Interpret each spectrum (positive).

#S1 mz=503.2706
70.065 , 14 [C4H8N+]
84.045 , 12 [C4H6NO+]
86.097 , 100 [C5H12N+]
102.055 , 10 [C4H8NO2+]
115.087 , 17 [C5H11N2O+]
132.102 , 21 [C6H14NO2+]
143.082 , 22 [C6H11N2O2+]
201.123 , 81 [C9H17N2O3+]
202.127 , 14
229.118 , 47 [C10H17N2O4+]
231.098 , 11 [C9H15N2O5+]
245.186 , 12 [C12H25N2O3+]
259.092 , 11 [C10H15N2O6+]
300.155 , 27 [C13H22N3O5+]
Assignment: Tentative composition C22H39N4O9+. RT = 2.8 min.
Chance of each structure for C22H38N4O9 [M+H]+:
  CC(C)CC(N)C(=O)NC(CCC(=O)O)C(=O)NC(CCC(=O)O)C(=O)NC(CC(C)C)C(=O)O 0.23
  CC(=O)NC(C(=O)NC(CC(=O)O)C(=O)NC(CC(C)C)C(=O)NC(CC(C)C)C(=O)O)C(C)O (in silico) 0.03
  not listed 0.74

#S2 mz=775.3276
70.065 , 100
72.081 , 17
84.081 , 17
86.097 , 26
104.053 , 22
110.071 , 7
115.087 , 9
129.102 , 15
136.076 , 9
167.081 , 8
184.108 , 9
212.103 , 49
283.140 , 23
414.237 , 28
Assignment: Fragments with one fitting formula: 136.076 C8H10NO+, 129.102 C6H13N2O+, 115.087 C5H11N2O+, 110.071 C5H8N3+, 86.097 C5H12N+, 84.081 C5H10N+, 72.081 C4H10N+, 70.065 C4H8N+. RT = 2.8 min

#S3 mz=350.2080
70.065 , 25 [C4H8N+]
72.081 , 13 [C4H10N+]
84.081 , 14 [C5H10N+]
86.097 , 100 [C5H12N+]
110.071 , 7 [C5H8N3+]
120.081 , 39 [C8H10N+]
129.102 , 9 [C6H13N2O+]
130.065 , 4
132.102 , 4
157.134 , 91 [C8H17N2O+ (C10H11NO3 lost)]
158.137 , 4
166.086 , 13 [C9H12NO2+ (C9H16N2O2 lost)]
185.129 , 20 [C9H17N2O2+ (C9H11NO2 lost)]
191.118 , 15 [C11H15N2O+ (C7H13NO3 lost)]
Assignment: Likely formula C18H27N3O4 ([M+H]+, ion C18H28N3O4+). Likely class: Polypeptides. RT = 2.9 min.
Chance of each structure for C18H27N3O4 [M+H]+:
  Ala-Ile-Phe, CCC(C)C(NC(=O)C(C)N)C(=O)NC(Cc1ccccc1)C(=O)O 0.08
  Leu-Ala-Phe, CC(C)CC(N)C(=O)NC(C)C(=O)NC(Cc1ccccc1)C(=O)O 0.05
  not listed 0.87

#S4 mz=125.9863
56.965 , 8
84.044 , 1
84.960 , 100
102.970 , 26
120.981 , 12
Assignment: Reads as calcium adduct ion (CaC3H4NO2+). RT = 2.9 min

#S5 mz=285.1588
70.065 , 65 [C4H8N+]
72.081 , 42 [C4H10N+]
84.045 , 10 [C4H6NO+]
84.081 , 72 [C5H10N+]
86.097 , 100 [C5H12N+ (C12H9NO2 lost)]
105.070 , 19 [C8H9+ (C9H12N2O2 lost)]
110.071 , 36
120.081 , 27 [C8H10N+ (C9H11NO2 lost)]
126.055 , 38 [C6H8NO2+ (C11H13N lost)]
129.102 , 37 [C6H13N2O+ (C11H8O lost)]
136.076 , 81 [C8H10NO+ (C9H11NO lost)]
205.086 , 18
239.141 , 9
285.161 , 18 [C17H21N2O2+ precursor]
Assignment: Tentative composition C17H21N2O2+. A better scan would help confirm this. RT = 2.9 min.
Chance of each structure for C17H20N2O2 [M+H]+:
  2-amino-N-[2-(4-hydroxyphenyl)ethyl]-3-phenylpropanamide, NC(Cc1ccccc1)C(=O)NCCc1ccc(O)cc1 0.33
  not listed 0.67

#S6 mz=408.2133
84.045 , 17 [C4H6NO+]
86.097 , 93 [C5H12N+]
102.055 , 18 [C4H8NO2+]
120.081 , 87 [C8H10N+]
129.066 , 11 [C5H9N2O2+]
141.066 , 9 [C6H9N2O2+]
166.086 , 100 [C9H12NO2+]
167.090 , 5
170.118 , 7 [C9H16NO2+]
197.129 , 49 [C10H17N2O2+]
215.139 , 90 [C10H19N2O3+ (C10H11NO3 lost)]
225.124 , 13 [C11H17N2O3+ (C9H13NO3 lost)]
231.113 , 5 [C13H15N2O2+ (C7H15NO4 lost)]
243.134 , 21 [C11H19N2O4+ (C9H11NO2 lost)]
Assignment: [M+H]+ of C20H29N3O6; a weak lead is Glu-Ile-Phe, CCC(C)C(NC(=O)C(N)CCC(=O)O)C(=O)NC(Cc1ccccc1)C(=O)O or something close to it. Likely class: Polypeptides. RT = 2.9 min.
Chance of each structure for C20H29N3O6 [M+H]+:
  Glu-Leu-Phe, CC(C)CC(NC(=O)C(N)CCC(=O)O)C(=O)NC(Cc1ccccc1)C(=O)O 0.30
  Glu-Ile-Phe, CCC(C)C(NC(=O)C(N)CCC(=O)O)C(=O)NC(Cc1ccccc1)C(=O)O 0.28
  not listed 0.42

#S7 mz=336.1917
70.065 , 8 [C4H8N+]
72.081 , 4 [C4H10N+]
84.081 , 5 [C5H10N+]
86.097 , 27 [C5H12N+]
110.071 , 2
120.081 , 100 [C8H10N+]
121.084 , 3
129.102 , 4 [C6H13N2O+]
132.081 , 3
132.102 , 11 [C6H14NO2+]
143.118 , 5 [C7H15N2O+ (C10H11NO3 lost)]
177.102 , 50 [C10H13N2O+ (C7H13NO3 lost)]
189.124 , 6 [C8H17N2O3+ (C9H9NO lost)]
205.097 , 15 [C11H13N2O2+ (C6H13NO2 lost)]
Assignment: [M+H]+ of C17H25N3O4; a weak lead is Gly-Leu-Phe, CC(C)CC(NC(=O)CN)C(=O)NC(Cc1ccccc1)C(=O)O or something close to it. RT = 3.0 min.
Chance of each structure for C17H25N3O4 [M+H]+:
  Gly-Leu-Phe, CC(C)CC(NC(=O)CN)C(=O)NC(Cc1ccccc1)C(=O)O 0.29
  Gly-Phe-Leu, CC(C)CC(NC(=O)C(Cc1ccccc1)NC(=O)CN)C(=O)O 0.05
  Gly-Phe-Ile, CCC(C)C(NC(=O)C(Cc1ccccc1)NC(=O)CN)C(=O)O 0.05
  Gly-Ile-Phe, CCC(C)C(NC(=O)CN)C(=O)NC(Cc1ccccc1)C(=O)O 0.05
  not listed 0.56

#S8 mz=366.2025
60.045 , 5 [C2H6NO+]
70.065 , 5 [C4H8N+]
72.081 , 2
84.081 , 2
86.097 , 32 [C5H12N+]
87.055 , 10 [C3H7N2O+]
120.081 , 17 [C8H10N+]
128.107 , 4 [C7H14NO+]
129.102 , 2
166.086 , 11 [C9H12NO2+]
173.129 , 100 [C8H17N2O2+ (C10H11NO3 lost)]
174.132 , 4
201.123 , 19 [C9H17N2O3+ (C9H11NO2 lost)]
207.113 , 1
Assignment: [M+H]+ of C18H27N3O5; a weak lead is Ser-Leu-Phe, CC(C)CC(NC(=O)C(N)CO)C(=O)NC(Cc1ccccc1)C(=O)O or something close to it. Likely class: Polypeptides. RT = 3.0 min.
Chance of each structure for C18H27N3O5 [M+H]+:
  Ser-Leu-Phe, CC(C)CC(NC(=O)C(N)CO)C(=O)NC(Cc1ccccc1)C(=O)O 0.26
  Ser-Ile-Phe, CCC(C)C(NC(=O)C(N)CO)C(=O)NC(Cc1ccccc1)C(=O)O 0.07
  not listed 0.67

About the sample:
Organism or sample type: Homo sapiens
Acquired on: Q Exactive
Preparation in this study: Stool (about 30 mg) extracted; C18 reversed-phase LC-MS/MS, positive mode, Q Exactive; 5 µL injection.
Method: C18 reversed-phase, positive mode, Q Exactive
Material: feces
Clinical group: inflammatory bowel disease
Data set: SEED - Hyperbaric
